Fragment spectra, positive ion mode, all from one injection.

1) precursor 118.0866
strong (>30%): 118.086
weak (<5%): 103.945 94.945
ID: Ion formula probably C5H12NO2+. A better scan would help confirm this. It comes off at 10.6 min.

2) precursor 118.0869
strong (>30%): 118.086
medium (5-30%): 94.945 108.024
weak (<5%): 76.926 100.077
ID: Ion formula probably C5H12NO2+. It comes off at 10.6 min.

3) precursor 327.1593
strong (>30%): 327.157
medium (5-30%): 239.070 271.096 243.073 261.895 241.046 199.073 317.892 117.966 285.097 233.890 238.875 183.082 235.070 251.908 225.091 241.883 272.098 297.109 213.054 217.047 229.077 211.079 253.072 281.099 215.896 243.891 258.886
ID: Ion formula probably C20H23O4+. It comes off at 10.6 min.

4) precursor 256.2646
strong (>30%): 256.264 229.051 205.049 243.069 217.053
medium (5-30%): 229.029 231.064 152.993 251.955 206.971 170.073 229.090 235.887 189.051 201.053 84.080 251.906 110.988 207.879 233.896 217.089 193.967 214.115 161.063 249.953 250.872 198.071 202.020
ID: The ion is C16H34NO+. A better scan would help confirm this. Much of the strong signal is not assigned to this ion. It comes off at 10.6 min.

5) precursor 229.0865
strong (>30%): 229.086 [C14H13O3+ (precursor)]
medium (5-30%): 175.041 187.040 [C11H7O3+] 214.064 213.055 [C13H9O3+]
weak (<5%): 159.044 [C10H7O2+] 173.062 185.054 189.058 155.081 211.076 [C14H11O2+] 115.054 [C9H7+] 201.055 [C12H9O3+] 219.940 181.102 124.977 213.030 168.056 185.997 117.960 197.059 [C13H9O2+] 200.046 101.965 119.974 120.977 128.064 145.958 160.091
ID: Ion C14H13O3+, likely [M+H]+ of C14H12O3; structure open. It comes off at 10.6 min.
Possible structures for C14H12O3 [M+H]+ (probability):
  18% Seselin, CC1(C)C=Cc2c(ccc3ccc(=O)oc23)O1
  11% Xanthyletin, CC1(C)C=Cc2cc3ccc(=O)oc3cc2O1
  71% not listed

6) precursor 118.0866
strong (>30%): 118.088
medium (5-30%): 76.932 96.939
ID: The ion is C5H12NO2+. A better scan would help confirm this. It comes off at 10.7 min.

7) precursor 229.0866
strong (>30%): 229.086 [C14H13O3+ (precursor)]
medium (5-30%): 175.040 [C10H7O3+] 213.057 187.041 159.043 [C10H7O2+] 214.059
weak (<5%): 185.060 [C12H9O2+] 173.058 [C11H9O2+] 201.049 128.060 147.044 [C9H7O2+] 211.074 [C14H11O2+] 189.051 132.055 187.986 218.065 181.065 [C13H9O+] 117.067 142.991 131.049 [C9H7O+] 163.047 169.065 [C12H9O+] 195.143 200.043 208.060 181.949 152.051 201.090 [C13H13O2+]
ID: Ion C14H13O3+, likely [M+H]+ of C14H12O3; structure open. Likely class: Coumarins and derivatives. A better scan would help confirm this. It comes off at 10.7 min.
Possible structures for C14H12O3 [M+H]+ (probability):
  8% Seselin, CC1(C)C=Cc2c(ccc3ccc(=O)oc23)O1
  7% angenomalin, C=C(C)C1Cc2c(ccc3ccc(=O)oc23)O1
  85% not listed

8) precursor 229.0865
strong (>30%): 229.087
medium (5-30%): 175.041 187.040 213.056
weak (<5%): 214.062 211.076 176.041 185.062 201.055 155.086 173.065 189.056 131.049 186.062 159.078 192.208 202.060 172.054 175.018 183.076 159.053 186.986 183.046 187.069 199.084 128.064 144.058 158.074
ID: The ion is C14H13O3+. A better scan would help confirm this. It comes off at 10.7 min.

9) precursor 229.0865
strong (>30%): 229.087 [C14H13O3+ (precursor)]
medium (5-30%): 175.039 [C10H7O3+] 213.054 [C13H9O3+] 187.037
weak (<5%): 214.060 160.049 128.064 159.047 187.073 171.042 117.073 173.061 [C11H9O2+] 158.070 200.975 211.075 [C14H11O2+] 186.064 176.036 109.953 147.051 170.070 159.011 184.119 185.094 199.053 128.940 216.072 121.982 131.047
ID: Ion C14H13O3+, likely [M+H]+ of C14H12O3; structure open. A better scan would help confirm this. It comes off at 10.8 min.
Possible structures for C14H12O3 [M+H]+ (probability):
  8% Seselin, CC1(C)C=Cc2c(ccc3ccc(=O)oc23)O1
  7% angenomalin, C=C(C)C1Cc2c(ccc3ccc(=O)oc23)O1
  85% not listed

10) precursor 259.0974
strong (>30%): 259.098 [C15H15O4+ (precursor)]
medium (5-30%): 229.050 [C13H9O4+] 205.053 243.067 [C14H11O4+] 227.070 [C14H11O3+] 189.053 [C11H9O3+]
weak (<5%): 244.075 217.052 230.055 202.025 201.059 252.946 190.062 231.064 [C13H11O4+] 253.904 231.101 [C14H15O3+] 217.089 215.078 203.032 [C11H7O4+] 216.040 185.064 213.099 216.066 226.065 191.037 232.061 210.916 215.037
ID: Ion C15H15O4+, likely [M+H]+ of C15H14O4; structure open. It comes off at 10.8 min.
Possible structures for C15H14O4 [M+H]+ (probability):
  24% Xanthoxyletin, COc1c2c(cc3oc(=O)ccc13)OC(C)(C)C=C2
  7% 5-Methoxyseselin, COc1cc2c(c3oc(=O)ccc13)C=CC(C)(C)O2
  69% not listed

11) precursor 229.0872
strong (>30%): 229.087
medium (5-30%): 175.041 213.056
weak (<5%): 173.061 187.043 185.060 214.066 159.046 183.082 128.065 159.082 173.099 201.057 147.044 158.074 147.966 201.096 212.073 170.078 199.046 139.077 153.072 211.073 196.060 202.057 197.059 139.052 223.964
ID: The ion is C14H13O3+. A better scan would help confirm this. It comes off at 10.8 min.

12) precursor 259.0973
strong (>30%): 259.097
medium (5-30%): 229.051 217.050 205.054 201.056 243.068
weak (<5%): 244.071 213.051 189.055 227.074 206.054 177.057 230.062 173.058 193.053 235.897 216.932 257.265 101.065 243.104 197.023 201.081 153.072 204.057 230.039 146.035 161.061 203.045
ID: The ion is C15H15O4+. It comes off at 10.8 min.

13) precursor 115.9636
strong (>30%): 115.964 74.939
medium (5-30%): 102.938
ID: Reads as inorganic or metal-containing ion. A better scan would help confirm this. It comes off at 10.8 min.

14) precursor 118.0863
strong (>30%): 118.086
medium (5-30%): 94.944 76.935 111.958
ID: The ion is C5H12NO2+. It comes off at 10.9 min.

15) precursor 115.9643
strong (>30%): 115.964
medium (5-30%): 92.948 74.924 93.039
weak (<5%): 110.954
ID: Reads as inorganic or metal-containing ion. A better scan would help confirm this. It comes off at 10.9 min.

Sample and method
Organism or sample type: Citrus sinensis
Mass spectrometer: maXis 4G
Preparation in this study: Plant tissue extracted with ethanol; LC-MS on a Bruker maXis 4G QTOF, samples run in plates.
Strain: Parson Brown
Hlb disease rating: 3
Health: Non-Survivor
Genotype: rootstock: Sour Orange
Material: Roots
Study: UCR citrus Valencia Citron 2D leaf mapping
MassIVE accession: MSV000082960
